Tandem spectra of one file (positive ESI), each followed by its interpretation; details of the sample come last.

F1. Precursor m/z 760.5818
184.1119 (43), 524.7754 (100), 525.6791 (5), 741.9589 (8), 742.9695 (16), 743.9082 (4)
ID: Tentative composition C42H83NO8P+. Much of the strong signal is not assigned to this ion. Elutes at 3955 s.

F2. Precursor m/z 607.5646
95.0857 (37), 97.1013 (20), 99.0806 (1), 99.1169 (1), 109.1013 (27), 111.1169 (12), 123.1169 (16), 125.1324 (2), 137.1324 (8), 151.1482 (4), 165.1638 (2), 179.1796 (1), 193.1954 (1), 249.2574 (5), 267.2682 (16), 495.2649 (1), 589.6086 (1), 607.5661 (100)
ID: Ion formula C39H75O4+; adduct and structure open. Class: Glycerolipids. Confidence 1.00. Elutes at 3932 s.

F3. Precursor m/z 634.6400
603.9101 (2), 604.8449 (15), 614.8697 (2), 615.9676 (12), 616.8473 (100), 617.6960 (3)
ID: Tentative composition C42H82NO2+. The selected precursor is its M+2 isotope peak. Elutes at 3963 s.

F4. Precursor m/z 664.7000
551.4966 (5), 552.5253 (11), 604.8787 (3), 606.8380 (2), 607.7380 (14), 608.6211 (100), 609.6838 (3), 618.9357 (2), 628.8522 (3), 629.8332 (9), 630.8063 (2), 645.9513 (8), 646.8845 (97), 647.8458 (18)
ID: Reads as inorganic or metal-containing ion. This scan alone may not settle the call. Confidence 0.78. Elutes at 3923 s.

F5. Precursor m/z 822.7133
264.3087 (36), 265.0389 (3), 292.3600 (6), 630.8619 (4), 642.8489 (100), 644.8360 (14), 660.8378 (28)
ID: Ion formula C50H96NO7+; adduct and structure open. This scan alone may not settle the call. Much of the strong signal is not assigned to this ion. Elutes at 3940 s.

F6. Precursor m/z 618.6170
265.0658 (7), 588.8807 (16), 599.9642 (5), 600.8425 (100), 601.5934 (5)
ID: Ion formula C41H80NO2+; adduct and structure open. This scan alone may not settle the call. Much of the strong signal is not assigned to this ion. Elutes at 3907 s.

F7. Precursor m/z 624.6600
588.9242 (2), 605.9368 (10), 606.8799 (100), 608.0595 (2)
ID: Reads as inorganic or metal-containing ion. This scan alone may not settle the call. Confidence 0.78. Elutes at 3909 s.

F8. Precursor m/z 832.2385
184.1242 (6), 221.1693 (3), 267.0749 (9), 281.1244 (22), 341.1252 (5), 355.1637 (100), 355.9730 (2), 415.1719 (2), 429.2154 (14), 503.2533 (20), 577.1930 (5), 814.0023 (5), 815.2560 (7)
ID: Reads as siloxane background ion. This scan alone may not settle the call. Confidence 0.93. Elutes at 3921 s.

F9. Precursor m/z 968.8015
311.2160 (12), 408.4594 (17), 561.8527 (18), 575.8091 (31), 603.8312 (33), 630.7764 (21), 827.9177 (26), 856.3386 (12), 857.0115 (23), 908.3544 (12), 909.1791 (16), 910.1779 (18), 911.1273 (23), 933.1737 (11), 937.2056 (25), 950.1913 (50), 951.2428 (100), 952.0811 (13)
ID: Tentative composition C57H111NO8P+. This scan alone may not settle the call. Much of the strong signal is not assigned to this ion. Elutes at 3910 s.

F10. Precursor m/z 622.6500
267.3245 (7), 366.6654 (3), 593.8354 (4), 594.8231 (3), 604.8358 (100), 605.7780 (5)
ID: Tentative composition C41H84NO2+. Elutes at 3933 s.

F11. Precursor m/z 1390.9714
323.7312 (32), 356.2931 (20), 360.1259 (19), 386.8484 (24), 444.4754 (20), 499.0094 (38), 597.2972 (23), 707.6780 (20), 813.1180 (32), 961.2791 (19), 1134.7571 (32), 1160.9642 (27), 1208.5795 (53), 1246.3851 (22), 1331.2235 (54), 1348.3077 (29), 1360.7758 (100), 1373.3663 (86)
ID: Tentative composition C75H142NO17P2+. This ion alone may not settle the call. Much of the strong signal is not assigned to this ion. Elutes at 3915 s.

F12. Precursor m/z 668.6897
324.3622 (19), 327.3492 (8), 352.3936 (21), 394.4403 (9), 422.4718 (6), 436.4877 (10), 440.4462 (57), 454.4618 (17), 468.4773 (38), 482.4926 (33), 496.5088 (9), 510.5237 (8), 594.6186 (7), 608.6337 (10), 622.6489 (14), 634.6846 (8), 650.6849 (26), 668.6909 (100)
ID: Precursor loses C2H6O to 622.6489. Tentative composition C43H90NO3+. Confidence 0.63. Elutes at 3925 s.

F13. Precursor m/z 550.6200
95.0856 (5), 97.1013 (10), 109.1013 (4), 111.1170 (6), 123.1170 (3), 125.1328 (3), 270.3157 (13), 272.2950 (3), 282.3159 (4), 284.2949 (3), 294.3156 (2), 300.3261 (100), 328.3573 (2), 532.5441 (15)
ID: Low-mass fragments fit 111.1170 C8H15+, 97.1013 C7H13+, 95.0856 C7H11+. No confident formula. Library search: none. Elutes at 3919 s.

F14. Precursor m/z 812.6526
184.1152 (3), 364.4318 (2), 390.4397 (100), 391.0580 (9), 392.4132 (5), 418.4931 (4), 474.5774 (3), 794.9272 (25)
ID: Ion formula C47H91NO7P+; adduct and structure open. This scan alone may not settle the call. Much of the strong signal is not assigned to this ion. Elutes at 3921 s.

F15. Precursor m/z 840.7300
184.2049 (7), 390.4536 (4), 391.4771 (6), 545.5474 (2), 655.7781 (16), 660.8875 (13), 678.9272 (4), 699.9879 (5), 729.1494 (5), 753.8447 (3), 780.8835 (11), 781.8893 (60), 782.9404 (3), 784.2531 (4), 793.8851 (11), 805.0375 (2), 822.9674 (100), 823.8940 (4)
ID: Tentative composition C50H98NO8+. This scan alone may not settle the call. Much of the strong signal is not assigned to this ion. Elutes at 3937 s.

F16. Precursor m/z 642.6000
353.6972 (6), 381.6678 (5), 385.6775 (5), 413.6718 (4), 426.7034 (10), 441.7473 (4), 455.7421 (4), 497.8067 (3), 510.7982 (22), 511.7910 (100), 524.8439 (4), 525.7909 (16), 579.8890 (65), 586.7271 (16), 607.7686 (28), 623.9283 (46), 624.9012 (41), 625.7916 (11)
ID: Tentative composition C39H80NO5+. This scan alone may not settle the call. Much of the strong signal is not assigned to this ion. Elutes at 3931 s.

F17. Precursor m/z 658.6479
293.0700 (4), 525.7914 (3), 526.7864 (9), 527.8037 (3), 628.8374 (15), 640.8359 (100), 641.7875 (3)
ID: Ion formula C44H84NO2+; adduct and structure open. This scan alone may not settle the call. Much of the strong signal is not assigned to this ion. Elutes at 3948 s.

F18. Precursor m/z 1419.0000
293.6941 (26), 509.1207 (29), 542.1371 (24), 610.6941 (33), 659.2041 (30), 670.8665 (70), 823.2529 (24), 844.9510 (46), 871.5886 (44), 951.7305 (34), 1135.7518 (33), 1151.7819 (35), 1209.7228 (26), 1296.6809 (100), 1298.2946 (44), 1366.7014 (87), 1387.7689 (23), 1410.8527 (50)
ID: Tentative composition C77H146NO17P2+. Much of the strong signal is not assigned to this ion. Elutes at 3966 s.

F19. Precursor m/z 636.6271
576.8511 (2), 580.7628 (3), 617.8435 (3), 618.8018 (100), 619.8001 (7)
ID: Tentative composition C41H82NO3+. Elutes at 3909 s.

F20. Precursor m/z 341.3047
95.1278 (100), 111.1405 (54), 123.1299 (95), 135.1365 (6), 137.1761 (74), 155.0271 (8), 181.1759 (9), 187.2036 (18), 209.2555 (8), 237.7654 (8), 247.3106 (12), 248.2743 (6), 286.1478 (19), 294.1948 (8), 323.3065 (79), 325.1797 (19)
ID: Ion formula C21H41O3+; adduct and structure open. This scan alone may not settle the call. Much of the strong signal is not assigned to this ion. Elutes at 3938 s.

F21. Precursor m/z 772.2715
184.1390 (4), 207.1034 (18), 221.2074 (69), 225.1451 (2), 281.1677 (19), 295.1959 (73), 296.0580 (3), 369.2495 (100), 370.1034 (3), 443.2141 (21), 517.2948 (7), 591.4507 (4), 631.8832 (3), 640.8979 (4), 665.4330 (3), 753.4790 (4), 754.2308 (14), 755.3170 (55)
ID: Reads as siloxane background ion. This scan alone may not settle the call. Confidence 0.93. Elutes at 3931 s.

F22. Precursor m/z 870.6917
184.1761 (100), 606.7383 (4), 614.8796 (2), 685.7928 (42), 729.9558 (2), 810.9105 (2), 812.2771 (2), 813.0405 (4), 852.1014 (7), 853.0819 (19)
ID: Tentative composition C50H97NO8P+. This scan alone may not settle the call. Much of the strong signal is not assigned to this ion. Elutes at 3942 s.

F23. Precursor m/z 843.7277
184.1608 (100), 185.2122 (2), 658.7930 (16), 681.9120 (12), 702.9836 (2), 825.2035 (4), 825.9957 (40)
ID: Tentative composition C49H100N2O6P+. This scan alone may not settle the call. Much of the strong signal is not assigned to this ion. Elutes at 3967 s.

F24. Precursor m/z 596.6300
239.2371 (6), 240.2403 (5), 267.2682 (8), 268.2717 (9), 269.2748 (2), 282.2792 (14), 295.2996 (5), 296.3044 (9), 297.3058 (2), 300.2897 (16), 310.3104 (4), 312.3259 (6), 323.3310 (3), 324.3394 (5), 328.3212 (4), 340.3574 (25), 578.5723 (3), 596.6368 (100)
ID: Reads as inorganic or metal-containing ion. This scan alone may not settle the call. Confidence 0.69. Elutes at 3939 s.

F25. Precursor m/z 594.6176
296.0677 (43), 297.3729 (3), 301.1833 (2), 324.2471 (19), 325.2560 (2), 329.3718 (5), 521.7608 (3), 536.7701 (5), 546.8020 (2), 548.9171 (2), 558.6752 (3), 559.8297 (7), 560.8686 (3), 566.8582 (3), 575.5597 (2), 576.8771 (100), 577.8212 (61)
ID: Reads as inorganic or metal-containing ion. This scan alone may not settle the call. Confidence 0.69. Elutes at 3930 s.

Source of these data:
Source: Homo sapiens
MS platform: LTQ Orbitrap Velos
Preparation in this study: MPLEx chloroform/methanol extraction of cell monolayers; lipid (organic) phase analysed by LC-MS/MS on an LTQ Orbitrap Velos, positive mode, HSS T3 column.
Sample: material: primary human airway epithelial cells; time: 24 h; method: lipidomics LC-MS/MS positive mode, HSS T3 column, LTQ Orbitrap Velos; treatment: icMERS-CoV infection
Study: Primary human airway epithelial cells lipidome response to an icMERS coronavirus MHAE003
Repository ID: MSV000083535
